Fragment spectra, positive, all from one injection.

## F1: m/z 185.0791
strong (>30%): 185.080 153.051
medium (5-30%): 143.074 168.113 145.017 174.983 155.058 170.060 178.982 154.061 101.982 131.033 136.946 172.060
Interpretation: Precursor loses CH4O to 153.051. Composition C9H13O4+; not identified further. A better scan would help confirm this. RT = 2.3 min

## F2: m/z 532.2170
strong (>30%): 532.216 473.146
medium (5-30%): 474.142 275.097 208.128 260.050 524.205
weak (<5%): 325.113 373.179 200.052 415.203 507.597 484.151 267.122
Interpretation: Precursor loses C3H9N to 473.146. Candidate ion formulas, none certain: C27H34NO10+, score 0.28. RT = 2.4 min

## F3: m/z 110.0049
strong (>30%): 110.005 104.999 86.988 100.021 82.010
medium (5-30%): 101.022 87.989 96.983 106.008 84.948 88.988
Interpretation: Best ion formula, uncertain: C5H4NS+. Another ion of the same compound would help confirm this. Much of the strong signal is not assigned to this ion. RT = 0.2 min

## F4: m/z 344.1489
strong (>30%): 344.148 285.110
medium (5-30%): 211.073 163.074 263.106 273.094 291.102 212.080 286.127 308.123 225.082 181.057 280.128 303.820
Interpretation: Best ion formula, uncertain: C19H22NO5+. RT = 2.2 min

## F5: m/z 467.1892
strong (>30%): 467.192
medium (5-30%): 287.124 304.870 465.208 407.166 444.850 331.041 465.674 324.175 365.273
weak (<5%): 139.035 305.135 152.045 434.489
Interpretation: Precursor loses C2H4O2 to 407.166, C6H10O5 to 305.135, C6H12O6 to 287.124. RT = 2.2 min

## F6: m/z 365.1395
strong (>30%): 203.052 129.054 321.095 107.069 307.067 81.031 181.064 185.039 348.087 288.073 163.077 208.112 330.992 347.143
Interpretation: Best ion formula, uncertain: C20H22NaO5+. Another ion of the same compound would help confirm this. RT = 0.3 min

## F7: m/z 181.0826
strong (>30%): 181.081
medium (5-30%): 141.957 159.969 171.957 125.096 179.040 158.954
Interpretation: Reads as inorganic or metal-containing ion. A better scan would help confirm this. RT = 1.8 min

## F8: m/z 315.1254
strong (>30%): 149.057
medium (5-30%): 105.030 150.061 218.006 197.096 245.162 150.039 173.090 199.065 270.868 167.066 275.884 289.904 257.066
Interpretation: Likely Diethylene glycol dibenzoate, O=C(OCCOCCOC(=O)c1ccccc1)c1ccccc1 (C18H18O5, [M+H]+). A better scan would help confirm this. RT = 0.6 min.
Ranked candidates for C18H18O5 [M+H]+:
Diethylene glycol dibenzoate, O=C(OCCOCCOC(=O)c1ccccc1)c1ccccc1: 0.72
something else: 0.28

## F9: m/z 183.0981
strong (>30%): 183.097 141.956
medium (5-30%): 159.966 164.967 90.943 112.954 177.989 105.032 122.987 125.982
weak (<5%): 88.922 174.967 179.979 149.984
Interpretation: Reads as inorganic or metal-containing ion. A better scan would help confirm this. RT = 1.4 min

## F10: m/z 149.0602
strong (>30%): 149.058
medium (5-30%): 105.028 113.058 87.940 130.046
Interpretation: Best ion formula, uncertain: C9H9O2+. May be an in-source fragment. RT = 0.4 min

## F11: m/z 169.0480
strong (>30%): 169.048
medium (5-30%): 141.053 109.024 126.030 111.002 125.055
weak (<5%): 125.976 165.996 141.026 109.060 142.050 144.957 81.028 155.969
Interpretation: Precursor loses CO to 141.053. Best ion formula, uncertain: C8H9O4+. RT = 2.2 min

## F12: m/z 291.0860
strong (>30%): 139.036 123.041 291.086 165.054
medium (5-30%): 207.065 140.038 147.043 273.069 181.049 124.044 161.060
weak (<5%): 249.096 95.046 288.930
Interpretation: Composition C15H15O6+; not identified further. A better scan would help confirm this. Much of the strong signal is not assigned to this ion. RT = 2.1 min

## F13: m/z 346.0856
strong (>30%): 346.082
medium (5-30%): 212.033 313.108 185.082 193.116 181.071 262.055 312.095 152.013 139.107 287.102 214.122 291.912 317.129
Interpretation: Precursor loses H2S to 312.095. Likely formula C16H15N3O4S ([M+H]+, ion C16H16N3O4S+). A better scan would help confirm this. RT = 2.2 min.
Ranked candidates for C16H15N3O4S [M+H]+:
COc1c(C(=O)O)cnc(CSc2nc3ccc(O)cc3[nH]2)c1C (in silico): 0.17
something else: 0.83

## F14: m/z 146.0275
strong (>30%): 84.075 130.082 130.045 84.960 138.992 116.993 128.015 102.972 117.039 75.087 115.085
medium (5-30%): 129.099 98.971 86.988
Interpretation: Composition C5H8NO2S+; not identified further. Another ion of the same compound would help confirm this. Much of the strong signal is not assigned to this ion. RT = 0.2 min

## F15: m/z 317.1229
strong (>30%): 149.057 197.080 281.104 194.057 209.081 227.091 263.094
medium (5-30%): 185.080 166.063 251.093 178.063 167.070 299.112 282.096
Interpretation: Precursor loses H2O to 299.112, C5H8O4 to 185.080. Likely formula C14H20O8 ([M+H]+, ion C14H21O8+). RT = 2.3 min

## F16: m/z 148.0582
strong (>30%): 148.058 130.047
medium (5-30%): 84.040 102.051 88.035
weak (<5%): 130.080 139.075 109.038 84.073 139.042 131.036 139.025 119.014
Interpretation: Precursor loses H2O to 130.047, CH2O2 to 102.051. Best ion formula, uncertain: C3H11NNaO4+. Another ion of the same compound would help confirm this. RT = 0.3 min

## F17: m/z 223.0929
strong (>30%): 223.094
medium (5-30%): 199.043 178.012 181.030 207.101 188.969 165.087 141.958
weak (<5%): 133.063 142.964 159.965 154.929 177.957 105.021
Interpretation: Best ion formula, uncertain: C10H16NaO4+. A better scan would help confirm this. RT = 2.1 min

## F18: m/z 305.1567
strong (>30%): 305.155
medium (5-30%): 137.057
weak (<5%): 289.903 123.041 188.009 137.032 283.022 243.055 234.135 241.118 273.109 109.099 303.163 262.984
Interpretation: Best ion formula, uncertain: C12H26NaO7+. Another ion of the same compound would help confirm this. RT = 2.2 min

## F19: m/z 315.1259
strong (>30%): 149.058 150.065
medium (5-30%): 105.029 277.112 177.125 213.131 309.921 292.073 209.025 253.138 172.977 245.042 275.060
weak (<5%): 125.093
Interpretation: Likely Diethylene glycol dibenzoate, O=C(OCCOCCOC(=O)c1ccccc1)c1ccccc1 (C18H18O5, [M+H]+). A better scan would help confirm this. RT = 1.2 min.
Ranked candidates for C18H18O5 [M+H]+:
Diethylene glycol dibenzoate, O=C(OCCOCCOC(=O)c1ccccc1)c1ccccc1: 0.82
something else: 0.18

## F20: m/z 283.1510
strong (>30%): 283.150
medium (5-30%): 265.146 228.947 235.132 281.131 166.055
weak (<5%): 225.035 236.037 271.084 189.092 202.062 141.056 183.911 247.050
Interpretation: Best ion formula, uncertain: C15H23O5+. A better scan would help confirm this. RT = 2.4 min

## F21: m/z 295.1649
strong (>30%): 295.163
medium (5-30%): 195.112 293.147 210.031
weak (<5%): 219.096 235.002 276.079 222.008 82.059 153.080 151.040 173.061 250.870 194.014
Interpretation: Composition C15H23N2O4+; not identified further. A better scan would help confirm this. RT = 2.2 min

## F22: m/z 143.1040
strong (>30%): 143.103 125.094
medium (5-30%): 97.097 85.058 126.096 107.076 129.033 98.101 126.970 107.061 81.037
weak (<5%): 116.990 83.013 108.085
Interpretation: Precursor loses H2O to 125.094. Best ion formula, uncertain: C6H16NaO2+. Another ion of the same compound would help confirm this. RT = 1.5 min

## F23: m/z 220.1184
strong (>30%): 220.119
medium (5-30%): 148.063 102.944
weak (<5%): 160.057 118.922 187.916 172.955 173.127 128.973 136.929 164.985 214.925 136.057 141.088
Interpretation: Composition C10H14N5O+; not identified further. A better scan would help confirm this. RT = 0.4 min

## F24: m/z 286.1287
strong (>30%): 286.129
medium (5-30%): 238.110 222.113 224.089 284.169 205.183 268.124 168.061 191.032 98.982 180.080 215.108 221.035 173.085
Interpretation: Precursor loses CH2O2 + H2O to 222.113. Best ion formula, uncertain: C13H20NO6+. A better scan would help confirm this. RT = 0.3 min

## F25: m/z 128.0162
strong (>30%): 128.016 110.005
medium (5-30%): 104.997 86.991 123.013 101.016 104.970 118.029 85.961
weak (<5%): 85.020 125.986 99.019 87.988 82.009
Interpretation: Precursor loses H2O to 110.005. Likely formula C5H5NOS ([M+H]+, ion C5H6NOS+). RT = 0.2 min

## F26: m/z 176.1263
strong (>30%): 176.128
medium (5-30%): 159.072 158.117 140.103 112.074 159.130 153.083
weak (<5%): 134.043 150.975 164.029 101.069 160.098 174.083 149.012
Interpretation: Best ion formula, uncertain: C8H18NO3+. A better scan would help confirm this. RT = 0.3 min

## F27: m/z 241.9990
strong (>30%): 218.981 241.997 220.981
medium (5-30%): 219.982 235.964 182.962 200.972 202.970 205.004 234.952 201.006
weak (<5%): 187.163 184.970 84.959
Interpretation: Reads as inorganic or metal-containing ion. RT = 0.2 min

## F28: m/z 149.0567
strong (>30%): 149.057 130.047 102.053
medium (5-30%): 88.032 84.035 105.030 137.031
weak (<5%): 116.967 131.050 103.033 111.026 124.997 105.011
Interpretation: Best ion formula, uncertain: C7H10NaO2+. A better scan would help confirm this. RT = 0.3 min

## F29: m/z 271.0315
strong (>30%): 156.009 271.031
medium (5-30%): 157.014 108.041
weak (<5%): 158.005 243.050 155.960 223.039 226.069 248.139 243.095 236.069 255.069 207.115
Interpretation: Likely sulfamethizole, Cc1nnc(NS(=O)(=O)c2ccc(N)cc2)s1 (C9H10N4O2S2, [M+H]+). A better scan would help confirm this. RT = 2.4 min.
Ranked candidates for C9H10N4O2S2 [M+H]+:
sulfamethizole, Cc1nnc(NS(=O)(=O)c2ccc(N)cc2)s1: 0.76
something else: 0.24

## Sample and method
Source: Homo sapiens
MS platform: maXis
Material: feces
Clinical group: healthy
Project: DrugMetabolism
MassIVE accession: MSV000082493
